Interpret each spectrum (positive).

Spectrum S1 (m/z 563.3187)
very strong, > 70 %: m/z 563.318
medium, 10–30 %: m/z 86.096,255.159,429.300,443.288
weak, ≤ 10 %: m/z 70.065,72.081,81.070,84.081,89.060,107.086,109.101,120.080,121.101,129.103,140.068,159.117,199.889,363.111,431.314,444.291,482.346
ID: Small ions: 159.117 C12H15+, 121.101 C9H13+, 109.101 C8H13+, 107.086 C8H11+, 89.060 C4H9O2+, 86.096 C5H12N+, 84.081 C5H10N+, 81.070 C6H9+, 72.081 C4H10N+, 70.065 C4H8N+. Commonly read as 89.060 (polyethylene glycol unit), 86.096 (leucine or isoleucine immonium), 84.081 (lysine or pipecolate immonium), though other structures fit. Formula: undetermined. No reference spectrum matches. Retention 3.7 min.

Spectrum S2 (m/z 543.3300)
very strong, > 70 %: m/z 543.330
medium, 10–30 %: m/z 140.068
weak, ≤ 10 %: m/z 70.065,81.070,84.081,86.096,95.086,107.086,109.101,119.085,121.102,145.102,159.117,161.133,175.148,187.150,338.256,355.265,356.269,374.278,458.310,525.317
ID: Small ions: 161.133 C12H17+, 159.117 C12H15+, 145.102 C11H13+, 121.102 C9H13+, 119.085 C9H11+, 109.101 C8H13+, 107.086 C8H11+, 95.086 C7H11+, 86.096 C5H12N+, 84.081 C5H10N+, 81.070 C6H9+, 70.065 C4H8N+. Formula: undetermined. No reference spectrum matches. Retention 3.7 min.

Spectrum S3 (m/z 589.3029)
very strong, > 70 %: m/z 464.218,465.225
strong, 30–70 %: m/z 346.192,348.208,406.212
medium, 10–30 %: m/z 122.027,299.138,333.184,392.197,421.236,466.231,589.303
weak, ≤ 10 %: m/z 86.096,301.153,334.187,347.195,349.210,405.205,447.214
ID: Ion C33H41N4O6+, likely [M+H]+ of C33H40N4O6; structure open. Class: Tetrapyrroles and derivatives. Confidence 0.83. Retention 3.7 min.
Peaks: 86.096 C5H12N+ | 299.138 C17H19N2O3+ | 346.192 C22H24N3O+ | 348.208 C22H26N3O+ | 392.197 C23H26N3O3+ | 406.212 C24H28N3O3+ | 447.214 C28H31O5+ | 464.218 C26H30N3O5+ | 465.225 C28H33O6+ | 589.303 C33H41N4O6+ precursor
Chance of each structure for C33H40N4O6 [M+H]+: CC=C1C(=CC2=NC(=Cc3[nH]c(CC4NC(=O)C(CC)=C4C)c(C)c3CCC(=O)O)C(CCC(=O)O)=C2C)NC(=O)C1C (in silico) (10%) | not listed (90%)

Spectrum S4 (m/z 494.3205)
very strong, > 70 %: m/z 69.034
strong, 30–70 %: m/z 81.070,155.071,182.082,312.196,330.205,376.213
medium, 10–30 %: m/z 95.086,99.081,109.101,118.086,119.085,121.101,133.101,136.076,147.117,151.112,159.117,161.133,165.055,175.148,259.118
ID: Tentative composition C26H44N3O6+. This scan alone may not settle the call. Confidence 0.59. Retention 3.7 min.
Peaks: 69.034 C4H5O+ | 81.070 C6H9+ | 95.086 C7H11+ | 99.081 C6H11O+ | 109.101 C8H13+ | 118.086 C5H12NO2+ | 119.085 C9H11+ | 121.101 C9H13+ | 133.101 C10H13+ | 136.076 C8H10NO+ | 147.117 C11H15+ | 151.112 C10H15O+ | 155.071 C8H11O3+ | 159.117 C12H15+ | 161.133 C12H17+ | 165.055 C9H9O3+ | 175.148 C13H19+ | 182.082 C9H12NO3+ | 259.118 C12H19O6+ | 376.213 C21H30NO5+

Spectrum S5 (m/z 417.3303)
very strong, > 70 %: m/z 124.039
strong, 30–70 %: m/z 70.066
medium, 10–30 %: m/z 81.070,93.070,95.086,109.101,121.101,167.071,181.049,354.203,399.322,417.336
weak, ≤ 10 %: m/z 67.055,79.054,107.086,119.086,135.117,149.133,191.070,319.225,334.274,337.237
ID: Mass differences fit H2O to 399.322. Small ions: 149.133 C11H17+, 135.117 C10H15+, 121.101 C9H13+, 119.086 C9H11+, 109.101 C8H13+, 107.086 C8H11+, 95.086 C7H11+, 93.070 C7H9+, 81.070 C6H9+, 79.054 C6H7+, 70.066 C4H8N+, 67.055 C5H7+. Commonly read as 70.066 (proline immonium), though other structures fit. Formula: undetermined. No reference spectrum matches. Retention 3.7 min.

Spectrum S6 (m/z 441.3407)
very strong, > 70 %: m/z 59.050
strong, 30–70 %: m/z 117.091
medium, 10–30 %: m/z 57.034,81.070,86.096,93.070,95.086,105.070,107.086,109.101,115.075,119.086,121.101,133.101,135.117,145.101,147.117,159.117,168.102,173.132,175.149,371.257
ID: Small ions: 159.117 C12H15+, 147.117 C11H15+, 145.101 C11H13+, 135.117 C10H15+, 133.101 C10H13+, 121.101 C9H13+, 119.086 C9H11+, 109.101 C8H13+, 107.086 C8H11+, 105.070 C8H9+, 95.086 C7H11+, 93.070 C7H9+, 86.096 C5H12N+, 81.070 C6H9+, 59.050 C3H7O+, 57.034 C3H5O+. Formula: undetermined. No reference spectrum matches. Retention 3.7 min.

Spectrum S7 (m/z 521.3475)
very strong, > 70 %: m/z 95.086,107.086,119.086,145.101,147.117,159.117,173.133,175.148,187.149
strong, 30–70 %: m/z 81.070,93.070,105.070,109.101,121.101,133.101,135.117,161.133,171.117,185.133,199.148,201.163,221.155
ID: Small ions: 173.133 C13H17+, 171.117 C13H15+, 161.133 C12H17+, 159.117 C12H15+, 147.117 C11H15+, 145.101 C11H13+, 135.117 C10H15+, 133.101 C10H13+, 121.101 C9H13+, 119.086 C9H11+, 109.101 C8H13+, 107.086 C8H11+, 105.070 C8H9+, 95.086 C7H11+, 93.070 C7H9+, 81.070 C6H9+. Formula: undetermined. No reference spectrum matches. Retention 3.7 min.

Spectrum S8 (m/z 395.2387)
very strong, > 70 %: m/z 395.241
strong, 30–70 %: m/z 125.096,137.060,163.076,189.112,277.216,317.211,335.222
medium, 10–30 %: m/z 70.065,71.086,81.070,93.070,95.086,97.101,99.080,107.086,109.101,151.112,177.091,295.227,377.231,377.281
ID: Mass differences fit H2O to 377.231. Small ions: 109.101 C8H13+, 107.086 C8H11+, 97.101 C7H13+, 95.086 C7H11+, 93.070 C7H9+, 81.070 C6H9+, 71.086 C5H11+, 70.065 C4H8N+. Commonly read as 70.065 (proline immonium), though other structures fit. Formula: undetermined. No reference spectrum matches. Retention 3.8 min.

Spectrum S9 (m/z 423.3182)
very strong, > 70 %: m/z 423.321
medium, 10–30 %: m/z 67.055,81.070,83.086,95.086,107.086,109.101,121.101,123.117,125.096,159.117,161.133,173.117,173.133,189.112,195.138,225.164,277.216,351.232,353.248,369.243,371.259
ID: Small ions: 173.133 C13H17+, 161.133 C12H17+, 159.117 C12H15+, 123.117 C9H15+, 121.101 C9H13+, 109.101 C8H13+, 107.086 C8H11+, 95.086 C7H11+, 83.086 C6H11+, 81.070 C6H9+, 67.055 C5H7+. Formula: undetermined. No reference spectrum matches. Retention 3.7 min.

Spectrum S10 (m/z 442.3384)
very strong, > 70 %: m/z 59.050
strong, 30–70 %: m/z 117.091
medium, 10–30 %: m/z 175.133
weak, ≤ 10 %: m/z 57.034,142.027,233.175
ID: Likely PPG (7), CC(O)COC(C)COC(C)COC(C)COC(C)COC(C)COC(C)CO (C21H44O8, [M+NH4]+). Confidence 0.84. Retention 3.6 min.
Peaks: 57.034 C3H5O+ | 59.050 C3H7O+ | 117.091 C6H13O2+ | 175.133 C9H19O3+ | 233.175 C12H25O4+
Chance of each structure for C21H44O8 [M+NH4]+: PPG (7), CC(O)COC(C)COC(C)COC(C)COC(C)COC(C)COC(C)CO (84%) | CC(O)COCC(C)OCC(C)OCC(C)OCC(C)OCC(C)OCC(C)O (3%) | not listed (13%)

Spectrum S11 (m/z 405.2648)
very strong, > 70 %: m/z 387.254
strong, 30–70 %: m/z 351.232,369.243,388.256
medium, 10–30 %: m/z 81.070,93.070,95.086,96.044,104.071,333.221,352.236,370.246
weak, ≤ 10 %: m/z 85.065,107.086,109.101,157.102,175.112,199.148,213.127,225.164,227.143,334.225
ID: Ion C24H37O5+, likely [M+H]+ of C24H36O5; structure open. Class: Steroids and steroid derivatives. Confidence 0.81. Retention 3.8 min.
Peaks: 81.070 C6H9+ | 85.065 C5H9O+ | 93.070 C7H9+ | 95.086 C7H11+ | 107.086 C8H11+ | 109.101 C8H13+ | 157.102 C12H13+ | 175.112 C12H15O+ | 199.148 C15H19+ | 213.127 C15H17O+ | 225.164 C17H21+ | 227.143 C16H19O+ | 333.221 C24H29O+ (H8O4 lost) | 351.232 C24H31O2+ (3 H2O lost) | 369.243 C24H33O3+ (2 H2O lost) | 387.254 C24H35O4+ (H2O lost)
Chance of each structure for C24H36O5 [M+H]+: 12alpha-hydroxy-3,7-diketocholanic acid, CC(CCC(=O)O)C1CCC2C3C(=O)CC4CC(=O)CCC4(C)C3CC(O)C12C (15%) | 3alpha,12alpha-Dihydroxy-6-oxo-5beta-chol-7-en-24-oic Acid, CC(CCC(=O)O)C1CCC2C3=CC(=O)C4CC(O)CCC4(C)C3CC(O)C21C (9%) | 6,7-diketolithocholic acid, CC(CCC(=O)O)C1CCC2C3C(=O)C(=O)C4CC(O)CCC4(C)C3CCC12C (4%) | 3alpha-Hydroxy-1,7-dioxo-5beta-cholan-24-oic Acid, CC(CCC(=O)O)C1CCC2C3C(=O)CC4CC(O)CC(=O)C4(C)C3CCC12C (4%) | 2beta,3beta-Dihydroxy-6-oxo-5alpha-chol-7-en-24-oic acid, CC(CCC(=O)O)C1CCC2C3=CC(=O)C4CC(O)C(O)CC4(C)C3CCC21C (3%) | not listed (65%)

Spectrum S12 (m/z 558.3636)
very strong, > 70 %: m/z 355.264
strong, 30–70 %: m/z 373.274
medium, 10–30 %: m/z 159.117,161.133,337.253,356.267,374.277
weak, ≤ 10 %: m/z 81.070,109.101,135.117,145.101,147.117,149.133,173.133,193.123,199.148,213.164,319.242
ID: Ion C29H52NO9+, likely [M+NH4]+ of C29H48O9; structure open. Some main peaks are unassigned, so the spectrum may be mixed. Retention 3.7 min.

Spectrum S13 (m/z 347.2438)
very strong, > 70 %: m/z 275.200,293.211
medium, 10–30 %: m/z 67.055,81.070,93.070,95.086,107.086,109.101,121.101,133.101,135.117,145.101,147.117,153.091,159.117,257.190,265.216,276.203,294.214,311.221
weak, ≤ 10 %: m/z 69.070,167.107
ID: Ion C18H35O6+, likely [M+H]+ of C18H34O6; structure open. Confidence 1.00. Retention 3.7 min.
Peaks: 67.055 C5H7+ | 69.070 C5H9+ | 81.070 C6H9+ | 93.070 C7H9+ | 95.086 C7H11+ | 107.086 C8H11+ | 109.101 C8H13+ | 121.101 C9H13+ | 133.101 C10H13+ | 135.117 C10H15+ | 145.101 C11H13+ | 147.117 C11H15+ | 153.091 C9H13O2+ | 159.117 C12H15+ | 167.107 C10H15O2+ | 257.190 C18H25O+ (H10O5 lost) | 265.216 C17H29O2+ (CH6O4 lost) | 275.200 C18H27O2+ (H8O4 lost) | 293.211 C18H29O3+ (3 H2O lost) | 311.221 C18H31O4+ (2 H2O lost)
Chance of each structure for C18H34O6 [M+H]+: Phloionic acid, O=C(O)CCCCCCCC(O)C(O)CCCCCCCC(=O)O (30%) | not listed (70%)

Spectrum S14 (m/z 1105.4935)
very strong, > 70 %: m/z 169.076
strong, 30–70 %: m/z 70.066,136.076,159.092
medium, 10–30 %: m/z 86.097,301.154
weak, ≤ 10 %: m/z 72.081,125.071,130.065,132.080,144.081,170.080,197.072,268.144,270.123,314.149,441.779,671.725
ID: Small ions: 144.081 C10H10N+, 86.097 C5H12N+, 72.081 C4H10N+, 70.066 C4H8N+. Commonly read as 86.097 (leucine or isoleucine immonium), 70.066 (proline immonium), though other structures fit. Formula: undetermined. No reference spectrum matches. Retention 3.7 min.

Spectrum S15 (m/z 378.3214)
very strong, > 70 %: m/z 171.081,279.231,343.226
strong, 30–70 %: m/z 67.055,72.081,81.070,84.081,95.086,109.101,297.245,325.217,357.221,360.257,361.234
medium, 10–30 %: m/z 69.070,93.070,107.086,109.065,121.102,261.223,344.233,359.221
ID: Tentative composition C20H44NO5+. This scan alone may not settle the call. Confidence 0.76. Retention 3.7 min.
Peaks: 67.055 C5H7+ | 69.070 C5H9+ | 81.070 C6H9+ | 93.070 C7H9+ | 95.086 C7H11+ | 107.086 C8H11+ | 109.065 C7H9O+ | 109.101 C8H13+ | 121.102 C9H13+ | 261.223 C18H29O+ | 279.231 C18H31O2+ (C2H13NO3 lost) | 297.245 C18H33O3+ (C2H11NO2 lost)

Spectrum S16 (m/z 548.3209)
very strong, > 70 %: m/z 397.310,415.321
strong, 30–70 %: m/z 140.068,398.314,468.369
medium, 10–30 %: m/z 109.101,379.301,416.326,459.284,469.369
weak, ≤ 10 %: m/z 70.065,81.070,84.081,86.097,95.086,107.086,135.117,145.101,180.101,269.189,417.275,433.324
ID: The ion is C27H50NO8S+. Retention 3.8 min.

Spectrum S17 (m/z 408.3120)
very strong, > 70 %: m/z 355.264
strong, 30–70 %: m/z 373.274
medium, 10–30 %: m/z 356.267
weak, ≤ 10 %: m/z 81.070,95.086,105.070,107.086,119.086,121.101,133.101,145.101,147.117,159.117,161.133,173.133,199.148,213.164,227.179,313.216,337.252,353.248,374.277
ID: Tentatively 7alpha-hydroxy-3-oxo-5beta-cholan-24-oate, CC(CCC(=O)O)C1CCC2C3C(O)CC4CC(=O)CCC4(C)C3CCC12C or a related isomer (C24H38O4, [M+NH4]+). Class: Steroids and steroid derivatives. Confidence 0.68. Retention 3.7 min.
Peaks: 81.070 C6H9+ | 95.086 C7H11+ | 105.070 C8H9+ | 107.086 C8H11+ | 119.086 C9H11+ | 121.101 C9H13+ | 133.101 C10H13+ | 145.101 C11H13+ | 147.117 C11H15+ | 159.117 C12H15+ | 161.133 C12H17+ | 173.133 C13H17+ | 199.148 C15H19+ | 213.164 C16H21+ | 313.216 C21H29O2+ (C3H13NO2 lost) | 337.252 C24H33O+ (H9NO3 lost) | 355.264 C24H35O2+ (2 H2O + NH3 lost) | 373.274 C24H37O3+ (H2O + NH3 lost)
Chance of each structure for C24H38O4 [M+NH4]+: Apocholic acid, CC(CCC(=O)O)C1CCC2=C3CCC4CC(O)CCC4(C)C3CC(O)C21C (30%) | 7alpha-hydroxy-3-oxo-5beta-cholan-24-oate, CC(CCC(=O)O)C1CCC2C3C(O)CC4CC(=O)CCC4(C)C3CCC12C (12%) | not listed (58%)

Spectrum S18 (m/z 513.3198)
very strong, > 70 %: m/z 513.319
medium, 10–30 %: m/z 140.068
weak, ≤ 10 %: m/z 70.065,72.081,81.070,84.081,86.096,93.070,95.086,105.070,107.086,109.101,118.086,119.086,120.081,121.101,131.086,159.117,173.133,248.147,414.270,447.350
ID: Small ions: 173.133 C13H17+, 159.117 C12H15+, 131.086 C10H11+, 119.086 C9H11+, 118.086 C5H12NO2+, 109.101 C8H13+, 107.086 C8H11+, 105.070 C8H9+, 95.086 C7H11+, 93.070 C7H9+, 86.096 C5H12N+, 84.081 C5H10N+, 81.070 C6H9+, 72.081 C4H10N+, 70.065 C4H8N+. Commonly read as 86.096 (leucine or isoleucine immonium), 84.081 (lysine or pipecolate immonium), 70.065 (proline immonium), though other structures fit. Formula: undetermined. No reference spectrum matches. Retention 3.7 min.

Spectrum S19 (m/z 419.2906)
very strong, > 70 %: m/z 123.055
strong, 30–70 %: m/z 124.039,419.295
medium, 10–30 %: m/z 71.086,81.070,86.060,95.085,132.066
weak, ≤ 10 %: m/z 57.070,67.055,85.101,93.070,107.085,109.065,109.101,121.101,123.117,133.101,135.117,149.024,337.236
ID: Tentative composition C27H40NaO2+. This ion alone may not settle the call. Some main peaks are unassigned, so the spectrum may be mixed. Retention 3.7 min.

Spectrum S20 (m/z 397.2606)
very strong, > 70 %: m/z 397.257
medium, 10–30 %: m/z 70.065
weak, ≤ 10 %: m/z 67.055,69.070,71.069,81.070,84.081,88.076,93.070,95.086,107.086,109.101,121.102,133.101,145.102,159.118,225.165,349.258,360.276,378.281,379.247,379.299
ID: Mass differences fit CH4S to 349.258. Small ions: 159.118 C12H15+, 145.102 C11H13+, 133.101 C10H13+, 121.102 C9H13+, 109.101 C8H13+, 107.086 C8H11+, 95.086 C7H11+, 93.070 C7H9+, 88.076 C4H10NO+, 84.081 C5H10N+, 81.070 C6H9+, 70.065 C4H8N+, 69.070 C5H9+, 67.055 C5H7+. Commonly read as 70.065 (proline immonium), though other structures fit. Formula: undetermined. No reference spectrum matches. Retention 3.7 min.

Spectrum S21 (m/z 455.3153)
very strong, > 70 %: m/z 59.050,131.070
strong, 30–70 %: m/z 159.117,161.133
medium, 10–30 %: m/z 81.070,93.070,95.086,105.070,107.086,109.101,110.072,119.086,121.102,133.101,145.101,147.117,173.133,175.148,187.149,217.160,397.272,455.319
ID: Tentative composition C29H43O4+. This scan alone may not settle the call. Confidence 0.81. Retention 3.7 min.
Peaks: 59.050 C3H7O+ | 81.070 C6H9+ | 93.070 C7H9+ | 95.086 C7H11+ | 105.070 C8H9+ | 107.086 C8H11+ | 109.101 C8H13+ | 119.086 C9H11+ | 121.102 C9H13+ | 131.070 C6H11O3+ | 133.101 C10H13+ | 145.101 C11H13+ | 147.117 C11H15+ | 159.117 C12H15+ | 161.133 C12H17+ | 173.133 C13H17+ | 175.148 C13H19+ | 187.149 C14H19+ | 217.160 C15H21O+ | 397.272 C26H37O3+ (C3H6O lost) | 455.319 C29H43O4+ precursor

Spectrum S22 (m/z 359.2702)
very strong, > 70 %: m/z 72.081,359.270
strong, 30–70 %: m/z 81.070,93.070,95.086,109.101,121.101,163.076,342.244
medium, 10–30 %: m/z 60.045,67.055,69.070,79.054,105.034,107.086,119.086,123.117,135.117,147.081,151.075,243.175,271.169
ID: Tentative composition C22H35N2O2+. Confidence 0.54. Retention 3.7 min.
Peaks: 60.045 C2H6NO+ | 67.055 C5H7+ | 69.070 C5H9+ | 72.081 C4H10N+ | 79.054 C6H7+ | 81.070 C6H9+ | 93.070 C7H9+ | 95.086 C7H11+ | 105.034 C7H5O+ | 107.086 C8H11+ | 109.101 C8H13+ | 119.086 C9H11+ | 121.101 C9H13+ | 123.117 C9H15+ | 135.117 C10H15+ | 147.081 C10H11O+ | 151.075 C9H11O2+ | 163.076 C10H11O2+ | 243.175 C17H23O+ | 271.169 C18H23O2+ (C4H12N2 lost) | 342.244 C22H32NO2+ (NH3 lost) | 359.270 C22H35N2O2+ precursor

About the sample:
Species: Mus musculus
Instrument: QExactive
Preparation in this study: Fecal pellets dried, homogenized, extracted with 50% methanol, resuspended in 50:50 methanol/water. UHPLC Kinetex C18 with water/acetonitrile 0.1% formic acid gradient, Q Exactive, positive mode, data-dependent MS2.
Material: feces
Strain: DBA/2J
Time: 1 week
Project: Mouse Paroxetine administration
Tags: fecal metabolome, paroxetine, mouse
